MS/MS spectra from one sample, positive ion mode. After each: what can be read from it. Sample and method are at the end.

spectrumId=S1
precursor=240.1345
84.084 [2.4]
85.040 [30.8] <C3H5N2O+>
127.087 [55.6] <C6H11N2O+>
138.969 [2.9]
149.024 [2.7]
156.047 [1.9]
156.079 [3.3]
177.055 [2.1]
180.977 [3.8]
198.086 [3.9]
198.098 [2.8]
198.122 [3.2]
223.108 [1.9]
240.136 [100.0] <C11H18N3O3+ (precursor)>
$$$$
Tentative composition C11H18N3O3+. Estimated probability 0.59. Retention 1126 s.

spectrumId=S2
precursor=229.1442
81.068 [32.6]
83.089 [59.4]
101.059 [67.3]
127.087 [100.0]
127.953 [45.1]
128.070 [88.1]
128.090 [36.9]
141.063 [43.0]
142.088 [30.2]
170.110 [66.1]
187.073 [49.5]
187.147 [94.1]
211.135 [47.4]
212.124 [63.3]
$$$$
Unassigned. Retention 1130 s.

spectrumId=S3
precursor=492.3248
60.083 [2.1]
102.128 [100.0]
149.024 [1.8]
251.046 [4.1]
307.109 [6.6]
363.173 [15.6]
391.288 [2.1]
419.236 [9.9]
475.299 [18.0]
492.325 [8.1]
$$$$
Mass differences fit NH3 to 475.299. Fragments with one fitting formula: 102.128 C6H16N+. Ranked ion formulas (unconfirmed): C30H42N3O3+ (score 0.49, explains 95%); C28H47NO4P+ (score 0.15, explains 95%). Retention 993 s.

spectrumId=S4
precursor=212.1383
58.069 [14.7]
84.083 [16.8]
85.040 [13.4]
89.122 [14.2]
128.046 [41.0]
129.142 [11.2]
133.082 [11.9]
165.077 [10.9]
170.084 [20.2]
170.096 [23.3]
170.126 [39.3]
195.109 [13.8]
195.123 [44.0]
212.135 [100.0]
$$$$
Mass differences fit C2H2O to 170.126. Fragments with one fitting formula: 85.040 C3H5N2O+. Retention 1001 s.

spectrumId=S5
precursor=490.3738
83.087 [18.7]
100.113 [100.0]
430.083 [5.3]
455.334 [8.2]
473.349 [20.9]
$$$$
Mass differences fit NH3 to 473.349. Ranked ion formulas (unconfirmed): C26H52NO7+ (score 0.77, explains 79%); C30H52NO2S+ (score 0.11, explains 90%). If C26H52NO7+: main product ions: 473.349 C26H49O7+, 83.087 C6H11+. Retention 869 s.

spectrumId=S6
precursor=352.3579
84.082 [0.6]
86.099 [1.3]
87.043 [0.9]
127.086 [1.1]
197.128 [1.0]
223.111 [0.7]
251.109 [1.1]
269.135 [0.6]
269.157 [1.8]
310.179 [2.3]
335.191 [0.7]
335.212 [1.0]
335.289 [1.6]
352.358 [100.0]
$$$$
Fragments with one fitting formula: 87.043 C4H7O2+, 84.082 C5H10N+. Possible markers: 84.082 (lysine or pipecolate immonium). Retention 933 s.

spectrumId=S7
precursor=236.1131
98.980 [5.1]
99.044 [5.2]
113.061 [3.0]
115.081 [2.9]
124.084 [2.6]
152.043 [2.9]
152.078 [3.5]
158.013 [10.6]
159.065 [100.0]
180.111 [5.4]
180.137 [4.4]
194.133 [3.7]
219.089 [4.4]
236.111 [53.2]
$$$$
Ranked ion formulas (unconfirmed): C9H18NO6+ (score 0.40, explains 32%). Retention 1126 s.

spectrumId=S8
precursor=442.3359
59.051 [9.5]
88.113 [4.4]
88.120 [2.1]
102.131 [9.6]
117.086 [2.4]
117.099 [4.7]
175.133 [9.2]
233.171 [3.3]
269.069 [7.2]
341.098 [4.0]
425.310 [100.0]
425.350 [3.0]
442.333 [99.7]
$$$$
Mass differences fit NH3 to 425.310. Ranked ion formulas (unconfirmed): C25H48NO3S+ (score 0.49, explains 44%). Retention 1027 s.

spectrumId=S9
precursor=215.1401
89.036 [20.1] <C2H5N2O2+>
113.034 [8.5] <C4H5N2O2+>
113.952 [11.5]
127.089 [7.0]
131.081 [40.5] <C5H11N2O2+>
154.979 [11.0]
155.078 [5.0]
156.080 [15.4]
157.083 [6.5]
173.092 [5.5] <C7H13N2O3+>
173.128 [100.0] <C8H17N2O2+>
180.067 [6.5]
198.129 [28.1]
215.142 [44.8] <C10H19N2O3+ (precursor)>
$$$$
Tentative composition C10H19N2O3+. The call may need more than this one scan. Estimated probability 0.70. Retention 1073 s.

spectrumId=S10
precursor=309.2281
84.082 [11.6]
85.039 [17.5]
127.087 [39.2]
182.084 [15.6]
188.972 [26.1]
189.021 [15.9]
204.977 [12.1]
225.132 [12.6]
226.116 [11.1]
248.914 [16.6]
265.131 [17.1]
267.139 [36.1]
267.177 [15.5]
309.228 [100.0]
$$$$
Fragments with one fitting formula: 85.039 C3H5N2O+, 84.082 C5H10N+. Possible markers: 84.082 (lysine or pipecolate immonium). Retention 1075 s.

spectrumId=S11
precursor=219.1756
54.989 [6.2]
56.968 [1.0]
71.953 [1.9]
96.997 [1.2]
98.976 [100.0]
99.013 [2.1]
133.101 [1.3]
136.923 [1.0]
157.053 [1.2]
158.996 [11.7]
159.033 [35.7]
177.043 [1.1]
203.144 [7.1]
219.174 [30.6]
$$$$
Tentative composition C15H23O+. The call may need more than this one scan. Much of the strong signal is not assigned to this ion. Retention 1077 s.

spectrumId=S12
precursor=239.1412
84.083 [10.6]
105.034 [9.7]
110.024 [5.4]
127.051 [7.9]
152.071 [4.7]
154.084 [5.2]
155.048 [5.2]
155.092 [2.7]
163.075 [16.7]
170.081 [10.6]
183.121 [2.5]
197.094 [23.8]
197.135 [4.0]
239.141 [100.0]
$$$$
Mass differences fit C3H6 to 197.094. Retention 1084 s.

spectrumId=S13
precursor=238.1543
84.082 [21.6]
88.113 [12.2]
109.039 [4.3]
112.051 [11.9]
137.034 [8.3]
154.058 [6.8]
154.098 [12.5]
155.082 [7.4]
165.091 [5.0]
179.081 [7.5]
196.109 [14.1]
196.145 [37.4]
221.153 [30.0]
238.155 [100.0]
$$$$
Mass differences fit C3H9N to 179.081. Fragments with one fitting formula: 88.113 C5H14N+, 84.082 C5H10N+. Possible markers: 84.082 (lysine or pipecolate immonium). Ranked ion formulas (unconfirmed): C12H20N3O2+ (score 0.10, explains 80%). Retention 974 s.

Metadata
Source: Homo sapiens
Material: plasma
Study: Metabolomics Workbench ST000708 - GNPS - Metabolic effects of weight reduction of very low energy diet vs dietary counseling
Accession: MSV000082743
